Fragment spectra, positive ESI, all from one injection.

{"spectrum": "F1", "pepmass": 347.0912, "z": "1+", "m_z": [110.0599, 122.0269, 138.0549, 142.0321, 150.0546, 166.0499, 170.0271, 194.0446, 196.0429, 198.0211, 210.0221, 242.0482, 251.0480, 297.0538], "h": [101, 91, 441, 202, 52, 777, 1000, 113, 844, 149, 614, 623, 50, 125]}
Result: Ion C13H19N2O7S+, likely [M+H]+ of C13H18N2O7S; structure open. Retention 0.9 min.
Assigned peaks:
297.0538 = C12H13N2O5S+ loss of CH6O2
251.0480 = C11H11N2O3S+ loss of C2H8O4
242.0482 = C10H12NO4S+
210.0221 = C9H8NO3S+
198.0211 = C8H8NO3S+
196.0429 = C9H10NO2S+
194.0446 = C9H8NO4+
170.0271 = C7H8NO2S+
166.0499 = C8H8NO3+
150.0546 = C8H8NO2+
142.0321 = C6H8NOS+
138.0549 = C7H8NO2+
122.0269 = C3H8NO2S+
110.0599 = C6H8NO+

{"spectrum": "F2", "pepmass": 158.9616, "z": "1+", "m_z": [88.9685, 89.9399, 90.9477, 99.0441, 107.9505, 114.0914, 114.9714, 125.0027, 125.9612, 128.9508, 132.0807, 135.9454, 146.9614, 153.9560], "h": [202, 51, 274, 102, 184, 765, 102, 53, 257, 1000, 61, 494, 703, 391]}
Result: Likely inorganic or metal-containing ion. Retention 1.0 min.

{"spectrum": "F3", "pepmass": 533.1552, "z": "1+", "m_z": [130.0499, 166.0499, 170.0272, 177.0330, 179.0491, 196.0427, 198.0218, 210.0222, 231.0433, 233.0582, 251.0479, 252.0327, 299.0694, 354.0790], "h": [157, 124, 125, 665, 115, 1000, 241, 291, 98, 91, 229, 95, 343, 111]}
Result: Ion C20H29N4O11S+, likely [M+H]+ of C20H28N4O11S; structure open. Retention 1.1 min.
Assigned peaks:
299.0694 = C12H15N2O5S+
252.0327 = C11H10NO4S+
210.0222 = C9H8NO3S+
198.0218 = C8H8NO3S+
196.0427 = C9H10NO2S+
170.0272 = C7H8NO2S+
166.0499 = C8H8NO3+
130.0499 = C5H8NO3+

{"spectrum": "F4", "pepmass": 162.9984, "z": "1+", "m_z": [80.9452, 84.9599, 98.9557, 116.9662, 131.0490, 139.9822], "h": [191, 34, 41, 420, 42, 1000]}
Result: Likely inorganic or metal-containing ion. Retention 1.2 min.

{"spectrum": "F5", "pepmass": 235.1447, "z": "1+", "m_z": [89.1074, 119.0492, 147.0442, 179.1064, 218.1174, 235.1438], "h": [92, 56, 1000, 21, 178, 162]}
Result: [M+H]+ of C13H18N2O2, probably Coumaroyl putrescin, NCCCCNC(=O)C=Cc1ccc(O)cc1. Retention 1.4 min.
Ranked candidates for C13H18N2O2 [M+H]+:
Coumaroyl putrescin, NCCCCNC(=O)C=Cc1ccc(O)cc1, p=0.89
something else, p=0.11
Assigned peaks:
235.1438 = C13H19N2O2+ precursor
218.1174 = C13H16NO2+ loss of NH3
147.0442 = C9H7O2+ coumaroyl acylium
119.0492 = C8H7O+ (*C=Cc1ccc(O)cc1)
89.1074 = C4H13N2+ (*NCCCCN)

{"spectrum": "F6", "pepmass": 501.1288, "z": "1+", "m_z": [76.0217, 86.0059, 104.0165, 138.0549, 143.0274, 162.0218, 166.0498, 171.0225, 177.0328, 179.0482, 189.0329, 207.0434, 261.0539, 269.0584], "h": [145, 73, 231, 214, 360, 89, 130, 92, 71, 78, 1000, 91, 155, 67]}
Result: Best ion formula, uncertain: C19H25N4O10S+. Retention 1.4 min.
Assigned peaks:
269.0584 = C11H13N2O4S+
179.0482 = C5H11N2O3S+
166.0498 = C8H8NO3+
162.0218 = C5H8NO3S+
143.0274 = C5H7N2OS+
138.0549 = C7H8NO2+
104.0165 = C3H6NOS+
86.0059 = C3H4NS+
76.0217 = C2H6NS+

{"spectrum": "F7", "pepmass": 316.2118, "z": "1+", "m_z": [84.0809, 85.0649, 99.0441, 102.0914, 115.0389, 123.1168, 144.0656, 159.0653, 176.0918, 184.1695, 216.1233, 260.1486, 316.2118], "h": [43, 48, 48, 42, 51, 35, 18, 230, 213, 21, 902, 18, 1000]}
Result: [M+H]+ of C16H29NO5; best candidate, uncertain: COC(=O)CCC(=O)OCCN1C(C)(C)CC(O)CC1(C)C. Retention 1.5 min.
Ranked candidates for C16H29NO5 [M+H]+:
COC(=O)CCC(=O)OCCN1C(C)(C)CC(O)CC1(C)C, p=0.66
C=C(CC(=O)OC)OOCCN1C(C)(C)CC(O)CC1(C)C, p=0.06
COC(=O)CCC(=O)OCCN1C(C)(C)CCC(O)C1(C)C, p=0.03
something else, p=0.25
Assigned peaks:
316.2118 = C16H30NO5+ precursor
216.1233 = C10H18NO4+
176.0918 = C7H14NO4+
159.0653 = C7H11O4+
115.0389 = C5H7O3+
102.0914 = C5H12NO+
99.0441 = C5H7O2+
85.0649 = C5H9O+
84.0809 = C5H10N+

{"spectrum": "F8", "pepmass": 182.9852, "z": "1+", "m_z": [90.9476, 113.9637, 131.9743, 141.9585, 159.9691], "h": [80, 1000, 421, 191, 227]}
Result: Likely inorganic or metal-containing ion. Retention 1.5 min.

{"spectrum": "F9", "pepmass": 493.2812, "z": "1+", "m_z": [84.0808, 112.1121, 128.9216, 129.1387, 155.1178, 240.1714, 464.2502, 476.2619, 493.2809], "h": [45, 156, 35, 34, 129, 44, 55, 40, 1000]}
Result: Ion C28H37N4O4+, likely [M+H]+ of C28H36N4O4; structure open. Retention 1.5 min.
Ranked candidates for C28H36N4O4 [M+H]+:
O=C1C2c3cc(ccc3OC2c2ccc(O)cc2)C2CC(O)=NCCCN1CCCCNCCCN2, p=0.38
O=C1CC2NCCCNCCCCN(CCCN1)C(=O)C1c3c(cccc32)OC1c1ccc(O)cc1, p=0.06
something else, p=0.56
Assigned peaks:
493.2809 = C28H37N4O4+ precursor
240.1714 = C12H22N3O2+
155.1178 = C8H15N2O+
129.1387 = C7H17N2+
112.1121 = C7H14N+
84.0808 = C5H10N+

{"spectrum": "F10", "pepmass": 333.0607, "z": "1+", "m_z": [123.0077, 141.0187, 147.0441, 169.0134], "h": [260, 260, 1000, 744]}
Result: Ion C16H13O8+, likely [M+H]+ of C16H12O8; structure open. Retention 1.5 min.
Ranked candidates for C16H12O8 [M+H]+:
O=C(O)C=Cc1ccc(OC(=O)c2cc(O)c(O)c(O)c2O)cc1 (in silico), p=0.17
something else, p=0.83
Assigned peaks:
169.0134 = C7H5O5+
147.0441 = C9H7O2+
141.0187 = C6H5O4+

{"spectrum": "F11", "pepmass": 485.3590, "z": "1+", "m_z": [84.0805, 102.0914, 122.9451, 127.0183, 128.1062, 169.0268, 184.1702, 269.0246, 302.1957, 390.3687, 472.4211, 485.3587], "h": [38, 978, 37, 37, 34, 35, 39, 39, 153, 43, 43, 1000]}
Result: [M+H]+ of C26H48N2O6, probably CC1(C)CC(OC(=O)CCC(=O)OC2CC(C)(C)N(CCO)C(C)(C)C2)CC(C)(C)N1CCO. Retention 1.6 min.
Ranked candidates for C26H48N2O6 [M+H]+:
CC1(C)CC(OC(=O)CCC(=O)OC2CC(C)(C)N(CCO)C(C)(C)C2)CC(C)(C)N1CCO, p=0.70
CCON1C(C)(C)CC(OC(=O)CCC(=O)OC2CC(C)(C)N(OCC)C(C)(C)C2)CC1(C)C, p=0.04
something else, p=0.26
Assigned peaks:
485.3587 = C26H49N2O6+ precursor
302.1957 = C15H28NO5+ (*OC(=O)CCC(=O)OC1CC(C)(C)N(CCO)C(C)(C)C1)
184.1702 = C11H22NO+ (*C1CC(C)(C)N(CCO)C(C)(C)C1)
102.0914 = C5H12NO+

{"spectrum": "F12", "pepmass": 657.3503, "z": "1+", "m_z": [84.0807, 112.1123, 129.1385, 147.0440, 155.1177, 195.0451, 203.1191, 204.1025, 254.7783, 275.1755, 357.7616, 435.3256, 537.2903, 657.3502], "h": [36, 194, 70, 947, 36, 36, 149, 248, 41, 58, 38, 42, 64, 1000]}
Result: Best ion formula, uncertain: C34H49N4O9+. Retention 1.6 min.
Ranked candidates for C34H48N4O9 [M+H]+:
O=C1CC(c2ccc(O)cc2)NCCCNCCCCN(C(=O)C=Cc2ccc(OC3OC(CO)C(O)C(O)C3O)cc2)CCCN1 (in silico), p=0.11
O=C1CC(c2ccc(OC3OC(CO)C(O)C(O)C3O)cc2)NCCCNCCCCN(C(=O)C=Cc2ccc(O)cc2)CCCN1 (in silico), p=0.03
something else, p=0.86
Assigned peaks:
657.3502 = C34H49N4O9+ precursor
537.2903 = C26H41N4O8+
435.3256 = C30H43O2+
275.1755 = C16H23N2O2+
204.1025 = C12H14NO2+
147.0440 = C9H7O2+
129.1385 = C7H17N2+
112.1123 = C7H14N+

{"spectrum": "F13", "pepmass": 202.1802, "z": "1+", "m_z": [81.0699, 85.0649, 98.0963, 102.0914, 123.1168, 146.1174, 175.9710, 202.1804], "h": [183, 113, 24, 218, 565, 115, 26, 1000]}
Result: [M+H]+ of C11H23NO2, probably 4-Hydroxy-1-(2-hydroxyethyl)-2,2,6,6-tetramethylpiperidine, CC1(C)CC(O)CC(C)(C)N1CCO. Retention 1.6 min.
Ranked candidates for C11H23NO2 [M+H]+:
4-Hydroxy-1-(2-hydroxyethyl)-2,2,6,6-tetramethylpiperidine, CC1(C)CC(O)CC(C)(C)N1CCO, p=0.80
1-(1-hydroxyethyl)-2,2,6,6-tetramethylpiperidin-4-ol, CC(O)N1C(C)(C)CC(O)CC1(C)C, p=0.05
something else, p=0.15
Assigned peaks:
202.1804 = C11H24NO2+ precursor
146.1174 = C7H16NO2+ loss of C4H8
123.1168 = C9H15+ loss of C2H9NO2
102.0914 = C5H12NO+
98.0963 = C6H12N+
85.0649 = C5H9O+
81.0699 = C6H9+

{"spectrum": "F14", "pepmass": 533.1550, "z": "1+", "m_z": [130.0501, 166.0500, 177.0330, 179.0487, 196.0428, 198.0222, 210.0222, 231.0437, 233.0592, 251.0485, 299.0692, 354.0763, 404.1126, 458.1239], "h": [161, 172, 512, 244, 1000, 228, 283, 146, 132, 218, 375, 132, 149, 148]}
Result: Ion C20H29N4O11S+, likely [M+H]+ of C20H28N4O11S; structure open. Class: Carboxylic acids and derivatives. Retention 1.6 min.
Assigned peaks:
458.1239 = C18H24N3O9S+ loss of C2H5NO2
404.1126 = C15H22N3O8S+
299.0692 = C12H15N2O5S+
210.0222 = C9H8NO3S+
198.0222 = C8H8NO3S+
196.0428 = C9H10NO2S+
166.0500 = C8H8NO3+
130.0501 = C5H8NO3+

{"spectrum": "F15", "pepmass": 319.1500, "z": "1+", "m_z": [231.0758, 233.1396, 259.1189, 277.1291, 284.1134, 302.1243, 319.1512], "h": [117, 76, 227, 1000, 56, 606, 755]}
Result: Best ion formula, uncertain: C14H19N6O3+. Retention 1.7 min.
Assigned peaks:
319.1512 = C14H19N6O3+ precursor
302.1243 = C14H16N5O3+ loss of NH3
284.1134 = C14H14N5O2+ loss of H2O + NH3
277.1291 = C13H17N4O3+ loss of CH2N2
259.1189 = C13H15N4O2+ loss of CH4N2O
233.1396 = C12H17N4O+ loss of C2H2N2O2
231.0758 = C12H11N2O3+ loss of C2H8N4

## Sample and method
Organism or sample type: Zea mays
MS platform: Q-Exactive
Preparation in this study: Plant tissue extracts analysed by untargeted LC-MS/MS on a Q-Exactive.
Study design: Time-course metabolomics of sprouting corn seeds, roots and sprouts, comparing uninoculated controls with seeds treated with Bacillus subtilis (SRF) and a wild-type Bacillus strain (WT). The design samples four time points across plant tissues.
Sample: material: root; treatment: uninoculated control; time: time point T3
Project: Corn Time Laps II
